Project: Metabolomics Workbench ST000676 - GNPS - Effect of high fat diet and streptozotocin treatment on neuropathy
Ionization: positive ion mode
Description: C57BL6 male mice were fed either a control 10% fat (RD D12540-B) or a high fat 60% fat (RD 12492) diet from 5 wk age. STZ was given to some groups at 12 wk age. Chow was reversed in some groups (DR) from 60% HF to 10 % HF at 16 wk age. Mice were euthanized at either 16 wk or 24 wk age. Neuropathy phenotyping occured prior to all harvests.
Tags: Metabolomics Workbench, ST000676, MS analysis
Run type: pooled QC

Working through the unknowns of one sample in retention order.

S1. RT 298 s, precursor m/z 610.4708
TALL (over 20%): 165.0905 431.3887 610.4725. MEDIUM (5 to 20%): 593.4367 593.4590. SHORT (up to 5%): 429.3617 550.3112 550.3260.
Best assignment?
Candidate ion formulas, none certain: C35H64NO7+ (55% of fragment height). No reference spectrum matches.

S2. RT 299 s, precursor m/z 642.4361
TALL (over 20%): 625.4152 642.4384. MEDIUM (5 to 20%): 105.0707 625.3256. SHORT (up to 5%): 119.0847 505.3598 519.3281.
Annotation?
Best ion formula, uncertain: C37H61N3O4P+. A better scan would help confirm this. Confidence 0.67.
Fragment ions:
  105.0707 = C8H9+
  625.4152 = C37H58N2O4P+
  642.4384 = C37H61N3O4P+ (precursor)

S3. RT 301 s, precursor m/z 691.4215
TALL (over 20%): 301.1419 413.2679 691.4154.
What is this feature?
Best ion formula, uncertain: C40H60NaO8+. Confidence 0.65.

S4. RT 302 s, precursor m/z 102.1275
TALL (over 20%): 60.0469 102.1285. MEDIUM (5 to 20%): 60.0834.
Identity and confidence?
Best ion formula, uncertain: C6H16N+.

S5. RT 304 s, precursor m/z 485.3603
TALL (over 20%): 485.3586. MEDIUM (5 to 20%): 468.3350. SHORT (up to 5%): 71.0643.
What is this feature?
Best ion formula, uncertain: C29H50NaO4+. This ion alone may not settle the call.

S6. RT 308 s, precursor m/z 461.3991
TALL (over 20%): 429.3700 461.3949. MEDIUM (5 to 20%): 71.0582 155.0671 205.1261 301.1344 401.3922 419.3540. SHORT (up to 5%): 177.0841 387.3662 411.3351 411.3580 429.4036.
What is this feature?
Candidate ion formulas, none certain: C30H53O3+ (28% of fragment height). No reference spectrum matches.

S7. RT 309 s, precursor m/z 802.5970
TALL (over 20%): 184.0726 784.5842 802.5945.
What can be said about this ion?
Best ion formula, uncertain: C44H85NO9P+. Confidence 0.55.
Fragment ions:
  184.0726 = C5H15NO4P+
  784.5842 = C44H83NO8P+
  802.5945 = C44H85NO9P+ (precursor)

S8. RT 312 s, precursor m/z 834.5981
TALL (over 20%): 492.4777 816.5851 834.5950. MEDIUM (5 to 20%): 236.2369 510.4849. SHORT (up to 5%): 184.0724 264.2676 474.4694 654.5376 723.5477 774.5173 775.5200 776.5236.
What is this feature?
Tentatively the lipid Hex2Cer 32:1;O2 (C44H83NO13, [M+H]+). Confidence 0.57.
Fragment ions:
  236.2369 = C16H30N+
  264.2676 = C18H34N+
  474.4694 = C32H60NO+
  492.4777 = C32H62NO2+
  510.4849 = C32H64NO3+
  775.5200 = C41H75O13+
  816.5851 = C44H82NO12+
  834.5950 = C44H84NO13+ (precursor)

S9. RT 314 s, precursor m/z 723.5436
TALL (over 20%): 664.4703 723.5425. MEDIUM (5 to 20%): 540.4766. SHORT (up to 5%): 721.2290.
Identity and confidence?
Tentatively the lipid SM 34:2;O2 (C39H77N2O6P, [M+Na]+). Confidence 0.55.
Fragment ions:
  664.4703 = C36H68NNaO6P+
  723.5425 = C39H77N2NaO6P+ (precursor)

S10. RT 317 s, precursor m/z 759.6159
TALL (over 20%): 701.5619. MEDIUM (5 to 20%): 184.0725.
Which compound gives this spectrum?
Best ion formula, uncertain: C44H85N2NaO4P+. A better scan would help confirm this. Confidence 0.71.
Fragment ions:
  701.5619 = C42H79NaO4P+

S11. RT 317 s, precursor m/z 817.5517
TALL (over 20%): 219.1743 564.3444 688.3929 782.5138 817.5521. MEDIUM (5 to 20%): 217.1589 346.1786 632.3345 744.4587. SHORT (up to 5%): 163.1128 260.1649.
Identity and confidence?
Ion C48H73N4O7+, likely [M+NH4]+ of C48H69N3O7; structure open. Likely class: Benzene and substituted derivatives. Confidence 0.74.
Ranked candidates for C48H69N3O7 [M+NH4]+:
  CC(C)(C)c1cc(Cn2c(=O)n(Cc3cc(C(C)(C)C)c(O)c(C(C)(C)C)c3)c(=O)n(C(O)c3cc(C(C)(C)C)c(O)c(C(C)(C)C)c3)c2=O)cc(C(C)(C)C)c1O (in silico) 0.12
  CC(C)(C)c1cc(Cn2c(=O)n(Cc3cc(C(C)(C)C)c(O)c(C(C)(C)C)c3)c(=O)n(Cc3cc(C(C)(C)C)c(O)c(C(C)(C)CO)c3)c2=O)cc(C(C)(C)C)c1O (in silico) 0.04
  not listed 0.84
Fragment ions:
  217.1589 = C15H21O+
  219.1743 = C15H23O+
  260.1649 = C16H22NO2+
  564.3444 = C33H46N3O5+
  632.3345 = C36H46N3O7+
  688.3929 = C40H54N3O7+
  744.4587 = C44H62N3O7+
  782.5138 = C48H68N3O6+
  817.5521 = C48H73N4O7+ (precursor)

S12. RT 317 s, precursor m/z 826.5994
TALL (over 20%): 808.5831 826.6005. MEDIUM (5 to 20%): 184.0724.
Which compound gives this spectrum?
Tentatively the lipid PC 38:4;O (C46H84NO9P, [M+H]+). A better scan would help confirm this. Confidence 0.65.
Fragment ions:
  184.0724 = C5H15NO4P+
  808.5831 = C46H83NO8P+
  826.6005 = C46H85NO9P+ (precursor)

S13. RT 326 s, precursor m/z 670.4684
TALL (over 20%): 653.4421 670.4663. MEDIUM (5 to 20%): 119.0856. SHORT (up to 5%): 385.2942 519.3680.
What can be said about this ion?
Ion C40H64NO7+, likely [M+NH4]+ of C40H60O7; structure open. Confidence 0.79.
Ranked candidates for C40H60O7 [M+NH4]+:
  CCCCCCCCCCCCCCCCCC(=O)OCC(O)C1OC(c2ccc(C)cc2)OC2COC(c3ccc(C)cc3)OC21 0.30
  CCCCCCCCCCCCCCCCCC(=O)OCC(O)C1OC(c2ccc(C)c(C)c2)OC2COC(c3ccccc3)OC21 (in silico) 0.03
  CCCCCCCCCCCCCCCC(=O)OCC(O)C1OC(c2ccc(CC)cc2)OC2COC(c3ccc(CC)cc3)OC21 (in silico) 0.03
  not listed 0.64
Fragment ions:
  119.0856 = C9H11+
  653.4421 = C40H61O7+
  670.4663 = C40H64NO7+ (precursor)

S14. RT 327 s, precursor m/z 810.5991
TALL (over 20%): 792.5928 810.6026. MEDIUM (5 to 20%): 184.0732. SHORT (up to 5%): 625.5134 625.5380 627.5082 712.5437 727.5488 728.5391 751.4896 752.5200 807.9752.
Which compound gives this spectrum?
Best ion formula, uncertain: C46H85NO8P+. Likely class: Glycerophospholipids. Confidence 0.66.
Fragment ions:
  184.0732 = C5H15NO4P+
  625.5134 = C34H74O7P+
  712.5437 = C44H75NO4P+
  752.5200 = C42H75NO8P+
  792.5928 = C46H83NO7P+
  810.6026 = C46H85NO8P+ (precursor)

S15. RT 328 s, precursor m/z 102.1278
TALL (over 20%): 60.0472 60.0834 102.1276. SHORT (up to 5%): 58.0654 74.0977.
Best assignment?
Best ion formula, uncertain: C6H16N+.

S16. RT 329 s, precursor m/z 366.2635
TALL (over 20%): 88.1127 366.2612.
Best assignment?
Best ion formula, uncertain: C21H36NO4+. A better scan would help confirm this. Confidence 0.71.
Fragment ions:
  88.1127 = C5H14N+
  366.2612 = C21H36NO4+ (precursor)

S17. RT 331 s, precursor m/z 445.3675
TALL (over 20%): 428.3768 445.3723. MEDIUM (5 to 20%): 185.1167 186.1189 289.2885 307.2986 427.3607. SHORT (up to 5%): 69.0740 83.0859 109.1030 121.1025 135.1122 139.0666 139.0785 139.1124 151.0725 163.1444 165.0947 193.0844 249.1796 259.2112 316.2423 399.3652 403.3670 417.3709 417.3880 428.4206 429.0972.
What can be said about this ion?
Neutral losses: CO to 417.3709. Fragments with one fitting formula: 139.1124 C9H15O+, 135.1122 C5H15N2O2+, 83.0859 C6H11+. No confident formula. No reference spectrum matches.

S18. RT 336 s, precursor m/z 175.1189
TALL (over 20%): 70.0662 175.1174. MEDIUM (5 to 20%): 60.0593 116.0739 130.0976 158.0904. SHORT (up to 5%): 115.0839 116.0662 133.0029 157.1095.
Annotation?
Best ion formula, uncertain: C6H15N4O2+. The call may need more than this one scan.

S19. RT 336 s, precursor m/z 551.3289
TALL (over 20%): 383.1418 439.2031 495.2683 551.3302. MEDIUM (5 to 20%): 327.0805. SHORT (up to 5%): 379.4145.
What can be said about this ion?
Tentatively bis(2,4-ditert-butylphenyl) phenyl phosphate, CC(C)(C)c1ccc(OP(=O)(Oc2ccccc2)Oc2ccc(C(C)(C)C)cc2C(C)(C)C)c(C(C)(C)C)c1 (C34H47O4P, [M+H]+). Confidence 0.55.
Ranked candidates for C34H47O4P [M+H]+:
  bis(2,4-ditert-butylphenyl) phenyl phosphate, CC(C)(C)c1ccc(OP(=O)(Oc2ccccc2)Oc2ccc(C(C)(C)C)cc2C(C)(C)C)c(C(C)(C)C)c1 0.55
  not listed 0.45
Fragment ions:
  383.1418 = C22H24O4P+
  439.2031 = C26H32O4P+
  495.2683 = C30H40O4P+
  551.3302 = C34H48O4P+ (precursor)
